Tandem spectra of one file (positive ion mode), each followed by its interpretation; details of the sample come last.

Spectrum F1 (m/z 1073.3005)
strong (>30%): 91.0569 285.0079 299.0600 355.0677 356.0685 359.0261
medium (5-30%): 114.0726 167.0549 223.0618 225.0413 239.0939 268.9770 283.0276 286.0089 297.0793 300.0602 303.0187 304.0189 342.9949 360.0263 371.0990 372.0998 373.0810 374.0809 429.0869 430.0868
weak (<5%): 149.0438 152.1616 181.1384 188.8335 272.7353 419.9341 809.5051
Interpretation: Likely siloxane background ion. Estimated probability 0.95. It comes off at 752 s.

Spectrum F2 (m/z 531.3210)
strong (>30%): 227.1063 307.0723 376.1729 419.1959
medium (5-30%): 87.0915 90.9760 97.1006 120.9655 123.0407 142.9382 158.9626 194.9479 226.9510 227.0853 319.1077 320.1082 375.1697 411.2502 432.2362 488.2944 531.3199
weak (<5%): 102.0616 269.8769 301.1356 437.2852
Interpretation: Low-mass fragments fit 97.1006 C7H13+, 87.0915 C4H11N2+. No confident formula. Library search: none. It comes off at 749 s.

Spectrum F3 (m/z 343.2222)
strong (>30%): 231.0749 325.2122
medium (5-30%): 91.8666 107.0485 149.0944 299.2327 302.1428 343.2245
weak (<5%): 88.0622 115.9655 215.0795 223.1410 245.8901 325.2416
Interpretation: C20H32NaO3+; most likely C20H32O3 as [M+Na]+. No structure assigned. Estimated probability 0.72. It comes off at 747 s.
Peak assignments: m/z 107.0485 C7H7O+; m/z 149.0944 C10H13O+; m/z 299.2327 C19H32NaO+ (loss of CO2); m/z 325.2122 C20H30NaO2+ (loss of H2O); m/z 343.2245 precursor

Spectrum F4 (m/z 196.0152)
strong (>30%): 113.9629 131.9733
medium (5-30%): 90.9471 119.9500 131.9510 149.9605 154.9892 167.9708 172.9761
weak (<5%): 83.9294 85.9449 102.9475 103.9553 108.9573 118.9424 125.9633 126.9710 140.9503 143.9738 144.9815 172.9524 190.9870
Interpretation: Likely inorganic or metal-containing ion. Estimated probability 0.80. It comes off at 813 s.

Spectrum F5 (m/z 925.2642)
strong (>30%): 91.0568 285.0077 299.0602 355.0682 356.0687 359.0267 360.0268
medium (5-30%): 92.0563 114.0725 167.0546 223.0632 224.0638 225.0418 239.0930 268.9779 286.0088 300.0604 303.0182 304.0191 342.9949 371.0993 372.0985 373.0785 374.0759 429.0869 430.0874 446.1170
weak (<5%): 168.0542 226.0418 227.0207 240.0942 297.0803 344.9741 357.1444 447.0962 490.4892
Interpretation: Likely siloxane background ion. Estimated probability 0.95. It comes off at 775 s.

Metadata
Source given for the study: environmental samples
Acquired on: Q Exactive
Preparation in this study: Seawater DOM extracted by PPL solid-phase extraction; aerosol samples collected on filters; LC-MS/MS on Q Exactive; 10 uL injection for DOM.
Setting: BEAST 2018 mesocosm experiment
Bloom: 2
Material: sea spray aerosol
Time: time point A
Data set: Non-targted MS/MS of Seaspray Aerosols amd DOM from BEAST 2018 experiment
